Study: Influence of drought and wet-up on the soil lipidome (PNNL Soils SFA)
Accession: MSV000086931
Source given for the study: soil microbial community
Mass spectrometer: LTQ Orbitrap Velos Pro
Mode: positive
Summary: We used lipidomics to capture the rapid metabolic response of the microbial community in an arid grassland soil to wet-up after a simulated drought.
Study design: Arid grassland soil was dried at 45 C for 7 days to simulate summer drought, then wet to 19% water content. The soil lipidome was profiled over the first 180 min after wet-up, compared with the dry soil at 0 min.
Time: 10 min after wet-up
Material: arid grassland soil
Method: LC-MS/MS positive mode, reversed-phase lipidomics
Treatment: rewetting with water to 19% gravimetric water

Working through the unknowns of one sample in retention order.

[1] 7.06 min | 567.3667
413.2292   12 = C25H33O5+
431.1957   19
441.2705   10
443.2414   14 = C26H35O6+
481.2982   20
498.5131   9
499.3048   100 = C30H43O6+ (C5H8 lost)
531.3071   10
548.5797   10
549.3745   66
Which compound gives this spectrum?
C35H51O6+; most likely C35H50O6 as [M+H]+. No structure assigned. This scan alone may not settle the call. Estimated probability 0.79.

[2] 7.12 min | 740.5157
100.1116   4
200.1639   4 = C11H22NO2+
210.1485   100 = C12H20NO2+
228.1590   44 = C12H22NO3+
328.2112   10
428.2632   5 = C22H38NO7+
455.3108   15 = C24H43N2O6+
555.3634   34 = C29H51N2O8+
682.4630   11 = C36H64N3O9+ (C2H6N2 lost)
740.5187   11 = C38H70N5O9+ precursor
What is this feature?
Tentative composition C38H70N5O9+. This ion alone may not settle the call. Estimated probability 0.72.

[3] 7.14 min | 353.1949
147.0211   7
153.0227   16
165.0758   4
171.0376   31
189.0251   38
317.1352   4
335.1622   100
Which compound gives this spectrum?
Ion formula C19H29O6+; adduct and structure open. This scan alone may not settle the call. Much of the strong signal is not assigned to this ion.

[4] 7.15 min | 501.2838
109.0997   4
133.1008   31 = C10H13+
147.0801   88 = C10H11O+
148.0836   57
149.0955   100 = C10H13O+
153.0910   6 = C9H13O2+
277.1421   5 = C16H21O4+
359.1820   5
415.2439   6
465.3026   5
Best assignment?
C29H41O7+; most likely C29H40O7 as [M+H]+. No structure assigned. Estimated probability 0.74.

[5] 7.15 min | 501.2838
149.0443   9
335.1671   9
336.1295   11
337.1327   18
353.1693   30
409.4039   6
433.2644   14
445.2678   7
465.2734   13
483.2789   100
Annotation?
Tentative composition C29H41O7+. This scan alone may not settle the call.

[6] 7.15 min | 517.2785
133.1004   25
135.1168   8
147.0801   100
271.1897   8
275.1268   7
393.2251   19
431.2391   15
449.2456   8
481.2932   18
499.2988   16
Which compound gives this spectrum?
Small ions: 135.1168 C10H15+, 133.1004 C10H13+.

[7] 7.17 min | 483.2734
111.0802   26 = C7H11O+
129.0544   19 = C6H9O3+
131.0854   9 = C10H11+
133.1010   38 = C10H13+
147.0802   100 = C10H11O+
149.0958   25 = C10H13O+
153.0909   33 = C9H13O2+
165.0908   10 = C10H13O2+
171.1013   62 = C9H15O3+
335.1848   10 = C19H27O5+
What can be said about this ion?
Tentative composition C29H39O6+. Estimated probability 0.56.
Ranked candidates for C29H38O6 [M+H]+: C=CCC1OC(c2ccc(CCC)cc2)OC2C(C(O)CO)OC(c3ccc(CCC)cc3)OC12 (11%) | something else (89%)

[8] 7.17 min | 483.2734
133.0269   6
147.0147   4
153.0175   6 = C7H5O4+
171.0330   15
255.1212   4 = C13H19O5+
301.1304   6
317.1251   4
335.1465   100 = C18H23O6+
465.2876   12
466.3546   4
What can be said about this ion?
Tentative composition C29H39O6+. This ion alone may not settle the call. Estimated probability 0.70.
